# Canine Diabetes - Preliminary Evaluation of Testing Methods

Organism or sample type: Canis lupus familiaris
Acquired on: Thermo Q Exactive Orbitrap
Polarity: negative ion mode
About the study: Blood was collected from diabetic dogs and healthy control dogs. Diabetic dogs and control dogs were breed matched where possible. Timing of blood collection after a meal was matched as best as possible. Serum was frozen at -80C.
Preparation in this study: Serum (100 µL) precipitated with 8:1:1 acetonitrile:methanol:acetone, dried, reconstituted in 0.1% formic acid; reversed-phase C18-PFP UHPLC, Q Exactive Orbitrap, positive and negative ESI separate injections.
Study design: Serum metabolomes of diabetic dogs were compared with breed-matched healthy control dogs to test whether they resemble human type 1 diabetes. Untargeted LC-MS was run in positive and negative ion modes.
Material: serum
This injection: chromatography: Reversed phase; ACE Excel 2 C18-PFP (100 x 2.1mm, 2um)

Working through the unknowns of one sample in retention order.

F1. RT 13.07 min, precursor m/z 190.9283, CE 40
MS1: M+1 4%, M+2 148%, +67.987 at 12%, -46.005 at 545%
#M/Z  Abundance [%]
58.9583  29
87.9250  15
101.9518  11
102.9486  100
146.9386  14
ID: Likely inorganic or metal-containing ion.

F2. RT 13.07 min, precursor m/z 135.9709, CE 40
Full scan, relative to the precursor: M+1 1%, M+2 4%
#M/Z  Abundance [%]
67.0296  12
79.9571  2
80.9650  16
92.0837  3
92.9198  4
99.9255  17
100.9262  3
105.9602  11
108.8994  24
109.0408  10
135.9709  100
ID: Likely formula C2H3NO4S ([M-H]-, ion C2H2NO4S-).

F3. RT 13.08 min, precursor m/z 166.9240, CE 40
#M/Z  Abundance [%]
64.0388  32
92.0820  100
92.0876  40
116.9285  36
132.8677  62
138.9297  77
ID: Likely inorganic or metal-containing ion.

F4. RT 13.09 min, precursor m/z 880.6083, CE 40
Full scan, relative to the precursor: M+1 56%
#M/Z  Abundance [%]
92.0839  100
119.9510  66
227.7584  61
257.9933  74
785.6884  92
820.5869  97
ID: Best ion formula, uncertain: C49H87NO10P-. Some main peaks are unassigned, so the spectrum may be mixed.

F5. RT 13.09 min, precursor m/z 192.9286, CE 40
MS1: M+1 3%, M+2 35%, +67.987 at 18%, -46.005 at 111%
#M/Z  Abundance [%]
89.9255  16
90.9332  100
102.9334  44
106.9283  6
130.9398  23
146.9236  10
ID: Likely inorganic or metal-containing ion.

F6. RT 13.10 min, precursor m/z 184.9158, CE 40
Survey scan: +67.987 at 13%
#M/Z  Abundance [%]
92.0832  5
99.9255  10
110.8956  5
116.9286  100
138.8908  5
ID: Likely inorganic or metal-containing ion.

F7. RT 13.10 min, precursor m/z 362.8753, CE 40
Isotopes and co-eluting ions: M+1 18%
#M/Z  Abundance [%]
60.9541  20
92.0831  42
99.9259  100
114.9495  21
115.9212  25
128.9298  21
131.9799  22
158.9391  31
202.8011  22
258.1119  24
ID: Likely inorganic or metal-containing ion.

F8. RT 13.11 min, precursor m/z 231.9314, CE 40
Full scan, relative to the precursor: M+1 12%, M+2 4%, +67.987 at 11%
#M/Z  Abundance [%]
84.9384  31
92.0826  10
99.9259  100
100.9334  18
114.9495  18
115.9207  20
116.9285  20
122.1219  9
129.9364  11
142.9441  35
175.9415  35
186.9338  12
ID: Likely inorganic or metal-containing ion.
